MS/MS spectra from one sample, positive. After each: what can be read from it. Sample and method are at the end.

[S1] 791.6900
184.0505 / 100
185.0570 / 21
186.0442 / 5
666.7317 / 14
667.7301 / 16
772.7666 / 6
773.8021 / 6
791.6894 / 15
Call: Tentatively the lipid PE-Cer 43:0;O2 (C45H93N2O6P, [M+H]+). What was isolated is the M+2 isotope of that ion. It comes off at 23.7 min.

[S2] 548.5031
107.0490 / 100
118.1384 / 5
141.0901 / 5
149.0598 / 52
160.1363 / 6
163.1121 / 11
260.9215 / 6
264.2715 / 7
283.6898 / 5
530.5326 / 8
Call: Likely Irganox 1076, CCCCCCCCCCCCCCCCCCOC(=O)CCc1cc(C(C)(C)C)c(O)c(C(C)(C)C)c1 or a close isomer (C35H62O3, [M+NH4]+). Class: Fatty Acyls. It comes off at 23.5 min.
Candidates for C35H62O3 [M+NH4]+, with the chance of each: 0.39 Irganox 1076, CCCCCCCCCCCCCCCCCCOC(=O)CCc1cc(C(C)(C)C)c(O)c(C(C)(C)C)c1 | 0.13 docosyl 3-(3-tert-butyl-4-hydroxyphenyl)propanoate, CCCCCCCCCCCCCCCCCCCCCCOC(=O)CCc1ccc(O)c(C(C)(C)C)c1 | 0.07 hexacosyl 3-(4-hydroxyphenyl)propanoate, CCCCCCCCCCCCCCCCCCCCCCCCCCOC(=O)CCc1ccc(O)cc1 | 0.04 CCCCCCCCCCCCCCC(CCC)OC(=O)CCc1cc(C(C)(C)C)c(O)c(C(C)(C)C)c1 | 0.04 CCCCCCCCCCCC(CCCCCC)OC(=O)CCc1cc(C(C)(C)C)c(O)c(C(C)(C)C)c1 | 0.33 none of these

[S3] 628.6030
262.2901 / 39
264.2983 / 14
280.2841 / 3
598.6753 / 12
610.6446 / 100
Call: Composition C42H78NO2+; not identified further. A better scan would help confirm this. Much of the strong signal is not assigned to this ion. It comes off at 23.7 min.

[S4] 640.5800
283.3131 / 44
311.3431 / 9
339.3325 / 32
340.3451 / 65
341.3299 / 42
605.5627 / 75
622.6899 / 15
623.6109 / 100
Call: Best ion formula, uncertain: C39H76NO5+. What was isolated is the M+2 isotope of that ion. It comes off at 23.5 min.

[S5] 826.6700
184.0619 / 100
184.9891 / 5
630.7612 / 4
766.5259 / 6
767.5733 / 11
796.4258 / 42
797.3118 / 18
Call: Best ion formula, uncertain: C48H93NO7P+. A better scan would help confirm this. It comes off at 23.2 min.

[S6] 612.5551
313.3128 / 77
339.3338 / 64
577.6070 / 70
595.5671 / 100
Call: Composition C37H74NO5+; not identified further. A better scan would help confirm this. Much of the strong signal is not assigned to this ion. It comes off at 23.3 min.

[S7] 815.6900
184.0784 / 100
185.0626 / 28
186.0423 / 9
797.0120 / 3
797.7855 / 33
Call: Best ion formula, uncertain: C47H94N2O6P+. What was isolated is the M+2 isotope of that ion. It comes off at 23.1 min.

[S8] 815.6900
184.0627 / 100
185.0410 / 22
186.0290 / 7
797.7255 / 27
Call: Tentatively the lipid SM 42:2;O2 (C47H93N2O6P, [M+H]+). What was isolated is the M+2 isotope of that ion. It comes off at 23.5 min.

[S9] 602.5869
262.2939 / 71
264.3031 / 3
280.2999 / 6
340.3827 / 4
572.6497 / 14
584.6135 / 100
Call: Reads as inorganic or metal-containing ion. It comes off at 23.8 min.

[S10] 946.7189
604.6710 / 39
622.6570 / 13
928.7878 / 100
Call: Composition C52H100NO13+; not identified further. A better scan would help confirm this. Much of the strong signal is not assigned to this ion. It comes off at 23.1 min.

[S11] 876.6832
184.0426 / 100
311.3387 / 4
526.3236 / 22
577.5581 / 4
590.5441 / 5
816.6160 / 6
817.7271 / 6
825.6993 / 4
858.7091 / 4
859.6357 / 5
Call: Best ion formula, uncertain: C52H95NO7P+. A better scan would help confirm this. It comes off at 23.8 min.

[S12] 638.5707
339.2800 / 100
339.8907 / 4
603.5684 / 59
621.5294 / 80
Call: Composition C39H76NO5+; not identified further. A better scan would help confirm this. It comes off at 23.4 min.

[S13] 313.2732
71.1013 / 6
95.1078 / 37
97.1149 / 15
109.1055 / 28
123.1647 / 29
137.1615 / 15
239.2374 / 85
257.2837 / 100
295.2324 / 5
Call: Composition C19H37O3+; not identified further. It comes off at 23.3 min.

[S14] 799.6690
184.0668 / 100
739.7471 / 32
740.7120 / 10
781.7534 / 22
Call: Best ion formula, uncertain: C46H92N2O6P+. A better scan would help confirm this. Much of the strong signal is not assigned to this ion. It comes off at 23.1 min.

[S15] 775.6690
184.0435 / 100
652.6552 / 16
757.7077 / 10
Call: Best ion formula, uncertain: C44H92N2O6P+. A better scan would help confirm this. It comes off at 23.2 min.

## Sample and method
Sample origin: Homo sapiens
MS platform: LTQ Velos ETD
Method: LC-MS/MS lipidomics, positive mode
Clinical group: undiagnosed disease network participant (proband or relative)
Material: blood plasma
Dataset: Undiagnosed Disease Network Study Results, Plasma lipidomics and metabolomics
